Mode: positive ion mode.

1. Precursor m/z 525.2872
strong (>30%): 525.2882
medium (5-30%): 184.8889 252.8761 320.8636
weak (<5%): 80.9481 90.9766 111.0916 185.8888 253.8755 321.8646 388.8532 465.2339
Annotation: Ion formula probably C22H46NaO12+. Another ion of the same compound would help confirm this. RT = 8.2 min

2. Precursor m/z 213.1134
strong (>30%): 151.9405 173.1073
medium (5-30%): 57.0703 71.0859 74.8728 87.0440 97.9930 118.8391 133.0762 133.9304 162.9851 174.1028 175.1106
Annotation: Composition C12H13N4+; not identified further. Another ion of the same compound would help confirm this. Much of the strong signal is not assigned to this ion. RT = 8.2 min

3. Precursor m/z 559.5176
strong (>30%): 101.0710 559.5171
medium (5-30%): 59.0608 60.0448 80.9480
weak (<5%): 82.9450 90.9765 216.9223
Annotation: [M+Na]+ of C34H68N2O2; a weak lead is N-[2-(hexadecanoylamino)ethyl]hexadecanamide, CCCCCCCCCCCCCCCC(=O)NCCNC(=O)CCCCCCCCCCCCCCC or something close to it. Another ion of the same compound would help confirm this. RT = 8.2 min.
Assigned peaks: 559.5171 = C34H68N2NaO2+ precursor; 101.0710 = C4H9N2O+; 60.0448 = C2H6NO+; 59.0608 = C2H7N2+

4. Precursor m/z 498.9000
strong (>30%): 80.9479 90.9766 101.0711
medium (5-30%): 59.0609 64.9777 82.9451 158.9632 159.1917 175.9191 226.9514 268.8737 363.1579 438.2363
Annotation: Reads as inorganic or metal-containing ion. RT = 8.2 min

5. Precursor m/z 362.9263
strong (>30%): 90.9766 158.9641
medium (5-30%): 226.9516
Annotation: Reads as salt cluster ion (C5H5O10Na6+). RT = 8.2 min

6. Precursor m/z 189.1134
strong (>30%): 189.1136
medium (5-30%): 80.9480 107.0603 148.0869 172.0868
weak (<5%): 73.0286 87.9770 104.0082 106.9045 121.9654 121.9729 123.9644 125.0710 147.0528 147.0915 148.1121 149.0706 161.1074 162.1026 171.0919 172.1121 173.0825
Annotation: Ion formula probably C10H13N4+. RT = 8.2 min

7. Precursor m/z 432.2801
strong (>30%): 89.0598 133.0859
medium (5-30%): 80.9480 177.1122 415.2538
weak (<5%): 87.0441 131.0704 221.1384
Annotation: Likely Nonaethylene glycol, OCCOCCOCCOCCOCCOCCOCCOCCOCCO (C18H38O10, [M+NH4]+). RT = 8.2 min.
Candidates for C18H38O10 [M+NH4]+, with the chance of each: 88% Nonaethylene glycol, OCCOCCOCCOCCOCCOCCOCCOCCOCCO; 12% none of these
Assigned peaks: 415.2538 = C18H39O10+; 177.1122 = C8H17O4+; 133.0859 = C6H13O3+; 89.0598 = C4H9O2+; 87.0441 = C4H7O2+

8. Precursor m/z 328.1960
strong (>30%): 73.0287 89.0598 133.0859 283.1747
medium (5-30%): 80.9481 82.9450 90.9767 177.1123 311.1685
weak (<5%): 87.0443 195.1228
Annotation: Likely O=COCCOCCOCCOCCOCCOCCO (C13H26O8, [M+NH4]+). Likely class: Carboxylic acids and derivatives. RT = 8.2 min.
Candidates for C13H26O8 [M+NH4]+, with the chance of each: 75% O=COCCOCCOCCOCCOCCOCCO; 25% none of these
Assigned peaks: 283.1747 = C12H27O7+; 177.1123 = C8H17O4+; 133.0859 = C6H13O3+; 89.0598 = C4H9O2+; 73.0287 = C3H5O2+

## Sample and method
Source given for the study: environmental samples
MS platform: Q Exactive
Preparation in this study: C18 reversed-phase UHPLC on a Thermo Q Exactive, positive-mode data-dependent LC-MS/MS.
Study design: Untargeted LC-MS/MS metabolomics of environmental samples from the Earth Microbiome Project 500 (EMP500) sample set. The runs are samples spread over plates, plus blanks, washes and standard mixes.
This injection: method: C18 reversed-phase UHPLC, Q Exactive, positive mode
Data set: EMP 500 Metabolomics
Accession: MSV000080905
